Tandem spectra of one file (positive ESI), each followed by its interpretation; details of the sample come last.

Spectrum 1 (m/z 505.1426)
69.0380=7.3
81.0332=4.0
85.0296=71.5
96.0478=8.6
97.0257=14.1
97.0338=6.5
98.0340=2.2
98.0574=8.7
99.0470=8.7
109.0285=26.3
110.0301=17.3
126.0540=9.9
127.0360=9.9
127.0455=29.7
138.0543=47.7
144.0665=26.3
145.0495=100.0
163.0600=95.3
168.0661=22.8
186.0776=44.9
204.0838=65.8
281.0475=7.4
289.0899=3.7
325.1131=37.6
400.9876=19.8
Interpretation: Best ion formula, uncertain: C16H30N2O14P+. Estimated probability 0.54. Retention time: 0.8 min.
Annotated peaks: 85.0296 = C4H5O2+ | 109.0285 = C6H5O2+ | 126.0540 = C6H8NO2+ | 138.0543 = C7H8NO2+ | 144.0665 = C6H10NO3+ | 145.0495 = C6H9O4+ | 163.0600 = C6H11O5+ | 168.0661 = C8H10NO3+ | 186.0776 = C8H12NO4+
Chance of each structure for C16H29N2O14P [M+H]+: CC(=O)NC1C(OP(=O)(O)OC2OC(CO)C(O)C(O)C2NC(C)=O)OC(CO)C(O)C1O 0.16 | alpha-ManpAc-(1-P-6)-ManpAc, CC(=O)NC1C(O)OC(COP(=O)(O)OC2OC(CO)C(O)C(O)C2NC(C)=O)C(O)C1O 0.05 | diacetylchitobiose-6'-phosphate, CC(=O)NC1C(O)OC(CO)C(OC2OC(COP(=O)(O)O)C(O)C(O)C2NC(C)=O)C1O 0.03 | none of these 0.76

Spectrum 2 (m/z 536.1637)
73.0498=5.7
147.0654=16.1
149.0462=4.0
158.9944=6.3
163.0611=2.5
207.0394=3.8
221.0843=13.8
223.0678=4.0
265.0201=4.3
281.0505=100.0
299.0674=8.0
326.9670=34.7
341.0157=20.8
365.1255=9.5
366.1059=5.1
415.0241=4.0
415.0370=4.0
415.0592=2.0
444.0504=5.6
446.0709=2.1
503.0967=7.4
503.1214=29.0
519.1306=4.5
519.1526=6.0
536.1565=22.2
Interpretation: Likely siloxane background ion. Estimated probability 0.95. Retention time: 0.8 min.

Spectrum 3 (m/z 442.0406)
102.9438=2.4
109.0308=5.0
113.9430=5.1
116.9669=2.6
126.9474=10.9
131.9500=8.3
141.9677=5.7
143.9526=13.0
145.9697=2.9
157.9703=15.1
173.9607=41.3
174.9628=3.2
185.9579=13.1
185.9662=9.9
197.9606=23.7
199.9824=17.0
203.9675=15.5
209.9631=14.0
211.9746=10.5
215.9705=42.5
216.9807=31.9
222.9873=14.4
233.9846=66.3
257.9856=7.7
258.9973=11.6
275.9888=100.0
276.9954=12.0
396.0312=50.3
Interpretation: Likely inorganic or metal-containing ion. Estimated probability 0.80. Retention time: 0.9 min.

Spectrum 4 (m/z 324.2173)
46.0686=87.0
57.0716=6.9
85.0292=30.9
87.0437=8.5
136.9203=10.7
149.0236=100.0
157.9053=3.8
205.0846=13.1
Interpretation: Ion C18H30NO4+, likely [M+NH4]+ of C18H26O4; structure open. Likely class: Benzene and substituted derivatives. Estimated probability 0.74. Retention time: 0.9 min.
Annotated peaks: 85.0292 = C4H5O2+ | 87.0437 = C4H7O2+ | 149.0236 = C8H5O3+ (C10H25NO lost)
Chance of each structure for C18H26O4 [M+NH4]+: CCCCOC(=O)c1ccccc1C(=O)OCC(CC)CC 0.06 | 1-O-butyl 2-O-hexyl benzene-1,2-dicarboxylate, CCCCCCOC(=O)c1ccccc1C(=O)OCCCC 0.05 | none of these 0.89

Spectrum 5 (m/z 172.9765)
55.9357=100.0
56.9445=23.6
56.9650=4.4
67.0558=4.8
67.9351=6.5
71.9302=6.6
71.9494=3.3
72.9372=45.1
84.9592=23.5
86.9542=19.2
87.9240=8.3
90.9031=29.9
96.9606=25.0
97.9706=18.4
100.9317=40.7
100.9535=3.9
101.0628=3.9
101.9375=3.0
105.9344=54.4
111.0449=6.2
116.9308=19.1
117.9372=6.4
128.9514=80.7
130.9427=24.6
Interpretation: Likely inorganic or metal-containing ion. Estimated probability 0.80. Retention time: 0.9 min.

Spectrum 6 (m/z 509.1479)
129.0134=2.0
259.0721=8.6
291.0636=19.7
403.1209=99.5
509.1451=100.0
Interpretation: Ion C18H30NaO15+, likely [M+Na]+ of C18H30O15; structure open. A better scan would help confirm this. Estimated probability 0.85. Retention time: 1.0 min.

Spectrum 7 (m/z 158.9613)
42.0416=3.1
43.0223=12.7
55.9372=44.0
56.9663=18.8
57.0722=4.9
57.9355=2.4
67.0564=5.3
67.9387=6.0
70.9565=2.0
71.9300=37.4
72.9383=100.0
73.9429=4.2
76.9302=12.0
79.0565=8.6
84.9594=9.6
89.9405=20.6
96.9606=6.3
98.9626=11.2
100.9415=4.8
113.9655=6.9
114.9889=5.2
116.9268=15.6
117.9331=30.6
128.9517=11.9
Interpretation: Likely inorganic or metal-containing ion. Estimated probability 0.80. Retention time: 1.0 min.

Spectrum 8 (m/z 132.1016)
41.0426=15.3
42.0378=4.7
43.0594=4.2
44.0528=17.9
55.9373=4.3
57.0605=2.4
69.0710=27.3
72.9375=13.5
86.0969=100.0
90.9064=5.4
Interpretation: Ion C6H14NO2+, likely [M+H]+ of C6H13NO2; structure open. A better scan would help confirm this. Estimated probability 0.81. Retention time: 1.0 min.
Annotated peaks: 69.0710 = C5H9+ (CH5NO2 lost) | 86.0969 = C5H12N+ (CH2O2 lost)

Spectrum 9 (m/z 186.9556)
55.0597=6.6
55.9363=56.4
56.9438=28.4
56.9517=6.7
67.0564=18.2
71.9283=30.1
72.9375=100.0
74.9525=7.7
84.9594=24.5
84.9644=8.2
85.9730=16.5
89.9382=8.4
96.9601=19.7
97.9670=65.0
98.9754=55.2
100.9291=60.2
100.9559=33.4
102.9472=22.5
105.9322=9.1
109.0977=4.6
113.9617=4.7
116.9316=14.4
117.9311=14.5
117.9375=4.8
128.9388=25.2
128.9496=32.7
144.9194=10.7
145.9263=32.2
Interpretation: Likely inorganic or metal-containing ion. Estimated probability 0.80. Retention time: 1.1 min.

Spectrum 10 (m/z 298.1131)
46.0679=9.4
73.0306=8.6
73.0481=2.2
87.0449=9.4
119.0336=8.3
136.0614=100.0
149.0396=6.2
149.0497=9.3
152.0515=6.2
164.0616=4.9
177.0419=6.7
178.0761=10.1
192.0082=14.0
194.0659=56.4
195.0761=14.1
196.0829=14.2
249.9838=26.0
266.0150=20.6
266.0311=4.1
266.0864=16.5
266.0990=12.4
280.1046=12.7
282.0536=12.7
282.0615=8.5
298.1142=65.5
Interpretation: Best ion formula, uncertain: C11H16N5O5+. Estimated probability 0.58. Retention time: 2.1 min.
Annotated peaks: 87.0449 = C4H7O2+ | 119.0336 = C4H7O4+ (C7H9N5O lost) | 136.0614 = C5H6N5+ (C6H10O5 lost) | 177.0419 = C7H5N4O2+ (C4H11NO3 lost) | 194.0659 = C7H8N5O2+ (C4H8O3 lost) | 195.0761 = C9H11N2O3+ (C2H5N3O2 lost) | 196.0829 = C7H10N5O2+ (C4H6O3 lost) | 266.0864 = C10H12N5O4+ (CH4O lost) | 280.1046 = C11H14N5O4+ (H2O lost) | 298.1142 = precursor

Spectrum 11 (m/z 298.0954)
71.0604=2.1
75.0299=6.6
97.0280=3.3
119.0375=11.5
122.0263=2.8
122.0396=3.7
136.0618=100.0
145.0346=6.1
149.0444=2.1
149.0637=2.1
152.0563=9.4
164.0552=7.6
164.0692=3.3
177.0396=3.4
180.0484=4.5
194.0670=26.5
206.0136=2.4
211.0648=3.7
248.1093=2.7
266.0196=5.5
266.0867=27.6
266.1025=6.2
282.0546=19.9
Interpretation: [M+H]+ of C11H15N5O3S; a weak lead is 5'-methylthioadenosine, CSCC1OC(n2cnc3c(N)ncnc32)C(O)C1O or something close to it. Estimated probability 0.65. Retention time: 2.2 min.
Annotated peaks: 136.0618 = C5H6N5+ (C6H10O3S lost) | 152.0563 = C5H6N5O+ (C6H10O2S lost) | 180.0484 = C9H10NOS+ (C2H6N4O2 lost) | 194.0670 = C7H8N5O2+ (C4H8OS lost)
Chance of each structure for C11H15N5O3S [M+H]+: 5'-methylthioadenosine, CSCC1OC(n2cnc3c(N)ncnc32)C(O)C1O 0.45 | none of these 0.55

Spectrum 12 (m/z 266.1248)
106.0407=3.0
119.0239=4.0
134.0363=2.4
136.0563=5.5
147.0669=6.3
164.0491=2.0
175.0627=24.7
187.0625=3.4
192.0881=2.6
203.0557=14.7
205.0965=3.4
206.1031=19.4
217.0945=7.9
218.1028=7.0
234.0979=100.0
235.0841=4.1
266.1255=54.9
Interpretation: Ion C11H16N5O3+, likely [M+H]+ of C11H15N5O3; structure open. Estimated probability 0.83. Retention time: 2.2 min.
Annotated peaks: 147.0669 = C7H7N4+ (C4H9NO3 lost) | 175.0627 = C8H7N4O+ (C3H9NO2 lost) | 203.0557 = C9H7N4O2+ (C2H9NO lost) | 206.1031 = C9H12N5O+ (C2H4O2 lost) | 218.1028 = C10H12N5O+ (CH4O2 lost) | 234.0979 = C10H12N5O2+ (CH4O lost) | 235.0841 = C10H11N4O3+ (CH5N lost) | 266.1255 = precursor

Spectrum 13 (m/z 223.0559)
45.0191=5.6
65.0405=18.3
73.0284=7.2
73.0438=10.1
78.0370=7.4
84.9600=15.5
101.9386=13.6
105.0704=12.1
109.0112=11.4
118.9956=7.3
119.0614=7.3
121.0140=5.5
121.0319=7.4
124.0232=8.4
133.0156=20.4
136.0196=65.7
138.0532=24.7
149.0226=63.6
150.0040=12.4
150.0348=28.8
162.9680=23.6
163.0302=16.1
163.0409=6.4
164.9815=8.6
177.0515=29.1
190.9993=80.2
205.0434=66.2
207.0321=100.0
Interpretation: Precursor loses CH2O2 to 177.0515. Small ions: 105.0704 C8H9+, 73.0284 C3H5O2+. Retention time: 2.2 min.

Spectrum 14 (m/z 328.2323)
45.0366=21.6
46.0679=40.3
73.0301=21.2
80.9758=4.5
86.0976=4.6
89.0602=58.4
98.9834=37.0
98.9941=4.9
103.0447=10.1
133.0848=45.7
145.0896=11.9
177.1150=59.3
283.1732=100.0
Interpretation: Best ion formula, uncertain: C14H34NO7+. Likely class: Organooxygen compounds. Estimated probability 0.90. Retention time: 2.3 min.
Annotated peaks: 89.0602 = C4H9O2+ | 133.0848 = C6H13O3+ (C8H21NO4 lost) | 283.1732 = C12H27O7+ (C2H7N lost)

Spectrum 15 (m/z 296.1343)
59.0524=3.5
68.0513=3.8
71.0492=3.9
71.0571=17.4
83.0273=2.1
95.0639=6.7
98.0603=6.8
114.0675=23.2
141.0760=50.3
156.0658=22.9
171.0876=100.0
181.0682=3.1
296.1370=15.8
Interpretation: Ion C12H18N5O4+, likely [M+H]+ of C12H17N5O4; structure open. Estimated probability 0.84. Retention time: 2.3 min.
Annotated peaks: 98.0603 = C5H8NO+ (C7H10N4O3 lost) | 141.0760 = C5H9N4O+ (C7H9NO3 lost) | 156.0658 = C7H10NO3+ (C5H8N4O lost) | 171.0876 = C6H11N4O2+ (C6H7NO2 lost) | 296.1370 = precursor

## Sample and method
Instrument: TripleTOF 5600
Method: positive mode, TripleTOF 5600
Run type: pooled QC
Dataset: Nitrogen deposition soil samples
Accession: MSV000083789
